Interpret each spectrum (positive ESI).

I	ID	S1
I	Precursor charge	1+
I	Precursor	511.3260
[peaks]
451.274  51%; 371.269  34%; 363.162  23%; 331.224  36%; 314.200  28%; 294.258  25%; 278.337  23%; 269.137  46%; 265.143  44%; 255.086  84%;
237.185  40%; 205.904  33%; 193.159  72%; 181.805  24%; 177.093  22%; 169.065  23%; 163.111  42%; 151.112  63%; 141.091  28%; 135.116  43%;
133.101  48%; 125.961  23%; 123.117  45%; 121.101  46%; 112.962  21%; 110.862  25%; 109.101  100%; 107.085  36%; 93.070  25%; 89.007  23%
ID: Best ion formula, uncertain: C28H47O8+. Estimated probability 0.76. Elutes at 599 s.
Peak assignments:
  m/z 93.070 C7H9+
  m/z 107.085 C8H11+
  m/z 109.101 C8H13+
  m/z 121.101 C9H13+
  m/z 123.117 C9H15+
  m/z 133.101 C10H13+
  m/z 135.116 C10H15+
  m/z 141.091 C8H13O2+
  m/z 151.112 C10H15O+
  m/z 163.111 C11H15O+
  m/z 169.065 C12H9O+
  m/z 193.159 C13H21O+
  m/z 255.086 C12H15O6+
  m/z 265.143 C15H21O4+
  m/z 269.137 C14H21O5+

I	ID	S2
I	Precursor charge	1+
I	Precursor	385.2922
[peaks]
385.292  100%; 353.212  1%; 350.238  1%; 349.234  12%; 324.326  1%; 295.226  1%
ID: The ion is C20H42NaO5+. This ion alone may not settle the call. Elutes at 603 s.

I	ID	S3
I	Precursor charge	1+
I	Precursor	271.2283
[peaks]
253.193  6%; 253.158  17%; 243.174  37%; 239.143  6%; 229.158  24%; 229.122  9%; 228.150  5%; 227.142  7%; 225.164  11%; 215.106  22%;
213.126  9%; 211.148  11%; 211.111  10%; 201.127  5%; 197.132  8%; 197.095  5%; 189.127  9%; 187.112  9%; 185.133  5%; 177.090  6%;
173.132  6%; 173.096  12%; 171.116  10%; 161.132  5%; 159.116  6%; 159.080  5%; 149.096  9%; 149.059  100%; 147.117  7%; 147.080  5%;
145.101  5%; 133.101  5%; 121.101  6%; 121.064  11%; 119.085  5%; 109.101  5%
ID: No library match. No formula scored well. Fragments with one fitting formula: 109.101 C8H13+. Elutes at 603 s.

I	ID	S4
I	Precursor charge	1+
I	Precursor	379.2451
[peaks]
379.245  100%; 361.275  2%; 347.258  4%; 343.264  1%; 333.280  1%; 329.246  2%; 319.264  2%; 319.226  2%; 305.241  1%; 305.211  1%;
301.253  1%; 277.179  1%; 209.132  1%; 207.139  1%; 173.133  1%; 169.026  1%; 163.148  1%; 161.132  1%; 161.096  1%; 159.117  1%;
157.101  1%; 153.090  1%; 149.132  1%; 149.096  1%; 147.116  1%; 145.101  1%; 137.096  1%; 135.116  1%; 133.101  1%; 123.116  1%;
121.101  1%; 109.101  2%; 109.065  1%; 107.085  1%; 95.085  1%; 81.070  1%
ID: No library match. No formula scored well. Fragments with one fitting formula: 163.148 C12H19+, 161.132 C12H17+, 159.117 C12H15+, 157.101 C12H13+, 149.132 C11H17+, 149.096 C10H13O+, 147.116 C11H15+, 145.101 C11H13+, 137.096 C9H13O+, 135.116 C10H15+, 133.101 C10H13+, 123.116 C9H15+, 121.101 C9H13+, 109.101 C8H13+, 109.065 C7H9O+, 107.085 C8H11+, 95.085 C7H11+, 81.070 C6H9+. Elutes at 604 s.

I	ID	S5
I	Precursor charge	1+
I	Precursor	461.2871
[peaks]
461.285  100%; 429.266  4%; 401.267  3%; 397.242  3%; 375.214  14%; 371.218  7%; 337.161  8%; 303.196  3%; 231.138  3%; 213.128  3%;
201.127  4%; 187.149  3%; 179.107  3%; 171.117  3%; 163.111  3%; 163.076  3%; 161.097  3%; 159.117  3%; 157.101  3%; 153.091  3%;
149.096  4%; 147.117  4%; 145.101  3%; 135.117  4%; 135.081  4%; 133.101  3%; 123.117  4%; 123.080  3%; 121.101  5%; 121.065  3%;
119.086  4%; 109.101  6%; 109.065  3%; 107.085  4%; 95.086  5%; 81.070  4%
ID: Best ion formula, uncertain: C25H42NaO6+. Estimated probability 0.84. Elutes at 605 s.
Chance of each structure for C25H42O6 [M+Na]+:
  Herboxidiene, COC(C(C)O)C(C)C1OC1(C)CC(C)C=CC=C(C)C1OC(CC(=O)O)CCC1C: 12%
  something else: 88%
Peak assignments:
  m/z 81.070 C6H9+
  m/z 95.086 C7H11+
  m/z 107.085 C8H11+
  m/z 109.065 C7H9O+
  m/z 109.101 C8H13+
  m/z 119.086 C9H11+
  m/z 121.065 C8H9O+
  m/z 121.101 C9H13+
  m/z 123.080 C8H11O+
  m/z 123.117 C9H15+
  m/z 133.101 C10H13+
  m/z 135.081 C9H11O+
  m/z 135.117 C10H15+
  m/z 145.101 C11H13+
  m/z 147.117 C11H15+
  m/z 149.096 C10H13O+
  m/z 153.091 C9H13O2+
  m/z 157.101 C12H13+
  m/z 159.117 C12H15+
  m/z 161.097 C11H13O+
  m/z 163.076 C10H11O2+
  m/z 163.111 C11H15O+
  m/z 171.117 C13H15+
  m/z 179.107 C11H15O2+
  m/z 201.127 C14H17O+
  m/z 213.128 C15H17O+
  m/z 231.138 C15H19O2+
  m/z 337.161 C16H26NaO6+
  m/z 371.218 C21H32NaO4+ (C4H10O2 lost)
  m/z 375.214 C20H32NaO5+ (C5H10O lost)
  m/z 401.267 C25H37O4+ (H5NaO2 lost)
  m/z 461.285 precursor

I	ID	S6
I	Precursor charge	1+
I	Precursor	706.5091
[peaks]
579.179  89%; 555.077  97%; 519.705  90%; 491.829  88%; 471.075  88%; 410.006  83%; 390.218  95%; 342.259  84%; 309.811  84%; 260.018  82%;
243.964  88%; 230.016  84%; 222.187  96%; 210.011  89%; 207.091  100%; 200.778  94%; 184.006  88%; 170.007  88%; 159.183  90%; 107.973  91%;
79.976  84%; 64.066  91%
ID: The ion is C37H72NO11+. A better scan would help confirm this. Elutes at 608 s.

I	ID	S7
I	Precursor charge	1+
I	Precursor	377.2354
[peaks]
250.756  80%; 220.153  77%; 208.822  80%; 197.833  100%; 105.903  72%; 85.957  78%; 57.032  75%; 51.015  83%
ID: Best ion formula, uncertain: C19H37O5S+. A better scan would help confirm this. Elutes at 609 s.

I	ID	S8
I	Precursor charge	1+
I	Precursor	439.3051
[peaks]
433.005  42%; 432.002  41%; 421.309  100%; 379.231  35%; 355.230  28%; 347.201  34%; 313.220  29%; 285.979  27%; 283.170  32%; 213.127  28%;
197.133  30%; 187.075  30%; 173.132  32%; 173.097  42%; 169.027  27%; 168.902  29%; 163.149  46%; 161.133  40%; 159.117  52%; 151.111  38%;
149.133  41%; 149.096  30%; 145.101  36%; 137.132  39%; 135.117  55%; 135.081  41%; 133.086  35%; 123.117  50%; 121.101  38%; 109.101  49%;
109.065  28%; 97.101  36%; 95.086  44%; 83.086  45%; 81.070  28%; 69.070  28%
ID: Best ion formula, uncertain: C25H43O6+. Estimated probability 0.84. Elutes at 610 s.
Peak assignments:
  m/z 69.070 C5H9+
  m/z 81.070 C6H9+
  m/z 83.086 C6H11+
  m/z 95.086 C7H11+
  m/z 97.101 C7H13+
  m/z 109.065 C7H9O+
  m/z 109.101 C8H13+
  m/z 121.101 C9H13+
  m/z 123.117 C9H15+
  m/z 135.081 C9H11O+
  m/z 135.117 C10H15+
  m/z 137.132 C10H17+
  m/z 145.101 C11H13+
  m/z 149.096 C10H13O+
  m/z 149.133 C11H17+
  m/z 151.111 C10H15O+
  m/z 159.117 C12H15+
  m/z 173.132 C13H17+
  m/z 187.075 C12H11O2+
  m/z 213.127 C15H17O+

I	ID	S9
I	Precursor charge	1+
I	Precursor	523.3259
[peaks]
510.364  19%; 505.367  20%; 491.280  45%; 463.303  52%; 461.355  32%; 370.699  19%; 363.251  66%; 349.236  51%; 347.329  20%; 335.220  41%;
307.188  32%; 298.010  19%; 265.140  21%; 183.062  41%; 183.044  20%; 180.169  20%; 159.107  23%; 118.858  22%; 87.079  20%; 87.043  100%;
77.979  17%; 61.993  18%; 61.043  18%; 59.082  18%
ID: Best ion formula, uncertain: C29H47O8+. Elutes at 635 s.

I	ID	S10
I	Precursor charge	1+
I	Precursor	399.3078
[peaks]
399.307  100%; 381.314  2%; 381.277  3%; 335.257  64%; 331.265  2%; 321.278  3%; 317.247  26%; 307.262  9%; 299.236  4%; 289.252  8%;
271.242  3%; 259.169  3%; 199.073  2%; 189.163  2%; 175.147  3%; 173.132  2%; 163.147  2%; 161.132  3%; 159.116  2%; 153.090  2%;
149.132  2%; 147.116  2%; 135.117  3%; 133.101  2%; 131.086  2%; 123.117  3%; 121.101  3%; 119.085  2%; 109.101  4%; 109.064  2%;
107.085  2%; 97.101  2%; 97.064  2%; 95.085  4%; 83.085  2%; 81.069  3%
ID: Likely formula C23H42O5 ([M+H]+, ion C23H43O5+). Estimated probability 0.76. Elutes at 637 s.
Peak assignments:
  m/z 81.069 C6H9+
  m/z 95.085 C7H11+
  m/z 109.101 C8H13+
  m/z 121.101 C9H13+
  m/z 123.117 C9H15+
  m/z 135.117 C10H15+
  m/z 161.132 C12H17+
  m/z 175.147 C13H19+
  m/z 271.242 C20H31+
  m/z 289.252 C20H33O+
  m/z 299.236 C21H31O+
  m/z 307.262 C20H35O2+ (C3H8O3 lost)
  m/z 317.247 C21H33O2+ (C2H10O3 lost)
  m/z 321.278 C21H37O2+ (C2H6O3 lost)
  m/z 335.257 C21H35O3+ (C2H8O2 lost)
  m/z 399.307 precursor

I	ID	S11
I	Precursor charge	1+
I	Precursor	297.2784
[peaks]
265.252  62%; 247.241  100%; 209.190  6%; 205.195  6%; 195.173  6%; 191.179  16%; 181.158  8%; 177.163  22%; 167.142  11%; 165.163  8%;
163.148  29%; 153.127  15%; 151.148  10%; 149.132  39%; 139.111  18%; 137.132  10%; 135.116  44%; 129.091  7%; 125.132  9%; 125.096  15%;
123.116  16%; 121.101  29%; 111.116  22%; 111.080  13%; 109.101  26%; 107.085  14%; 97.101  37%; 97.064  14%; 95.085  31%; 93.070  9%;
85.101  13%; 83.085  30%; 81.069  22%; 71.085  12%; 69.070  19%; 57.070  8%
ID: Likely formula C19H36O2 ([M+H]+, ion C19H37O2+). Likely class: Fatty Acyls. Estimated probability 0.84. Elutes at 644 s.
Peak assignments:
  m/z 57.070 C4H9+
  m/z 69.070 C5H9+
  m/z 71.085 C5H11+
  m/z 81.069 C6H9+
  m/z 83.085 C6H11+
  m/z 85.101 C6H13+
  m/z 93.070 C7H9+
  m/z 95.085 C7H11+
  m/z 97.064 C6H9O+
  m/z 97.101 C7H13+
  m/z 107.085 C8H11+
  m/z 109.101 C8H13+
  m/z 111.080 C7H11O+
  m/z 111.116 C8H15+
  m/z 121.101 C9H13+
  m/z 123.116 C9H15+
  m/z 125.096 C8H13O+
  m/z 125.132 C9H17+
  m/z 129.091 C7H13O2+
  m/z 135.116 C10H15+
  m/z 137.132 C10H17+
  m/z 139.111 C9H15O+
  m/z 149.132 C11H17+
  m/z 151.148 C11H19+
  m/z 153.127 C10H17O+
  m/z 163.148 C12H19+
  m/z 165.163 C12H21+
  m/z 167.142 C11H19O+
  m/z 181.158 C12H21O+
  m/z 195.173 C13H23O+
  m/z 209.190 C14H25O+ (C5H12O lost)
  m/z 247.241 C18H31+ (CH6O2 lost)
  m/z 265.252 C18H33O+ (CH4O lost)

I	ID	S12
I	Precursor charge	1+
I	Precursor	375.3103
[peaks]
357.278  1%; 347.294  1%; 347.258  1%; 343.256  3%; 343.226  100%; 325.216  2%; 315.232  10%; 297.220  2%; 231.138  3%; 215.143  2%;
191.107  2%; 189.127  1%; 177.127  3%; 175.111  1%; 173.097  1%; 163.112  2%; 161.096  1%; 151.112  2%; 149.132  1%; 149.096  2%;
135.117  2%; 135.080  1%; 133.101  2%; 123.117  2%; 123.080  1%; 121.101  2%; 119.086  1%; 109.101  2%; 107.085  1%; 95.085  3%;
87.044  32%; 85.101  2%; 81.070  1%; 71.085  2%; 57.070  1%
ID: The ion is C21H43O5+. A better scan would help confirm this. Much of the strong signal is not assigned to this ion. Elutes at 648 s.

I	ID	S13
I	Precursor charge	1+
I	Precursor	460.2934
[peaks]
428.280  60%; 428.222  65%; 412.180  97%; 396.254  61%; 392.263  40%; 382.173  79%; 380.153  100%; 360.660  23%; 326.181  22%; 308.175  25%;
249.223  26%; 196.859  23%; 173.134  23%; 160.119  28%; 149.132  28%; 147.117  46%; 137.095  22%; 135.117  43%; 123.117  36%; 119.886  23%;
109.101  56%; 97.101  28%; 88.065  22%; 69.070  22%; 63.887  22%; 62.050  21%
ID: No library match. No formula scored well. Fragments with one fitting formula: 149.132 C11H17+, 147.117 C11H15+, 137.095 C9H13O+, 135.117 C10H15+, 123.117 C9H15+, 109.101 C8H13+, 97.101 C7H13+, 69.070 C5H9+. Elutes at 650 s.

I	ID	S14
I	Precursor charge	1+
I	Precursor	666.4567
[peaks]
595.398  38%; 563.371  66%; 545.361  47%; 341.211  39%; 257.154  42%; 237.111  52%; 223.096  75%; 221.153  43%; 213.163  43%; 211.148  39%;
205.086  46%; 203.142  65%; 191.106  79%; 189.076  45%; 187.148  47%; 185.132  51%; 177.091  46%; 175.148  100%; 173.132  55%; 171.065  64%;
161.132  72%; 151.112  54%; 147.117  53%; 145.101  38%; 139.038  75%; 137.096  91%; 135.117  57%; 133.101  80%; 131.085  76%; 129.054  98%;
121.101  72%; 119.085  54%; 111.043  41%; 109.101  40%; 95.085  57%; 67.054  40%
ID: Likely formula C37H60O9 ([M+NH4]+, ion C37H64NO9+). Estimated probability 0.79. Elutes at 656 s.
Peak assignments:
  m/z 67.054 C5H7+
  m/z 95.085 C7H11+
  m/z 109.101 C8H13+
  m/z 111.043 C6H7O2+
  m/z 119.085 C9H11+
  m/z 121.101 C9H13+
  m/z 129.054 C6H9O3+
  m/z 131.085 C10H11+
  m/z 133.101 C10H13+
  m/z 135.117 C10H15+
  m/z 137.096 C9H13O+
  m/z 139.038 C7H7O3+
  m/z 145.101 C11H13+
  m/z 147.117 C11H15+
  m/z 151.112 C10H15O+
  m/z 161.132 C12H17+
  m/z 171.065 C8H11O4+
  m/z 173.132 C13H17+
  m/z 175.148 C13H19+
  m/z 177.091 C11H13O2+
  m/z 185.132 C14H17+
  m/z 187.148 C14H19+
  m/z 189.076 C8H13O5+
  m/z 191.106 C12H15O2+
  m/z 203.142 C14H19O+
  m/z 205.086 C12H13O3+
  m/z 211.148 C16H19+
  m/z 213.163 C16H21+
  m/z 221.153 C14H21O2+
  m/z 223.096 C12H15O4+
  m/z 237.111 C13H17O4+
  m/z 341.211 C22H29O3+
  m/z 563.371 C36H51O5+
  m/z 595.398 C37H55O6+ (H9NO3 lost)

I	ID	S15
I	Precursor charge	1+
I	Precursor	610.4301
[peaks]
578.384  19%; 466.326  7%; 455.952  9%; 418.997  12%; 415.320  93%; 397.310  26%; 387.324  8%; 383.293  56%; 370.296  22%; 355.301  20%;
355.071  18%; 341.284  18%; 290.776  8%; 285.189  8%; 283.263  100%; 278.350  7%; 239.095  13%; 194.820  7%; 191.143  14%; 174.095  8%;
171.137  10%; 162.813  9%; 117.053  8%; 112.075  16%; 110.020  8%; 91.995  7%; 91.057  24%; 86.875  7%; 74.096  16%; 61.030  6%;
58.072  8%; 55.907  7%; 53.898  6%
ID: Best ion formula, uncertain: C34H60NO8+. Estimated probability 0.61. Elutes at 668 s.
Peak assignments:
  m/z 117.053 C5H9O3+
  m/z 171.137 C10H19O2+
  m/z 191.143 C13H19O+
  m/z 283.263 C18H35O2+
  m/z 341.284 C24H37O+
  m/z 387.324 C26H43O2+
  m/z 415.320 C27H43O3+

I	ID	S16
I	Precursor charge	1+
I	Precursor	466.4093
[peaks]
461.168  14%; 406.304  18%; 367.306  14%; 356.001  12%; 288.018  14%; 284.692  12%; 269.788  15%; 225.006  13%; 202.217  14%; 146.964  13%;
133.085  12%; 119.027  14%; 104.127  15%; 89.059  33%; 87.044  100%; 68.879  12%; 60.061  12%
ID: Best ion formula, uncertain: C25H56NO6+. Elutes at 669 s.

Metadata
Acquired on: Q Exactive
Run type: standard
Project: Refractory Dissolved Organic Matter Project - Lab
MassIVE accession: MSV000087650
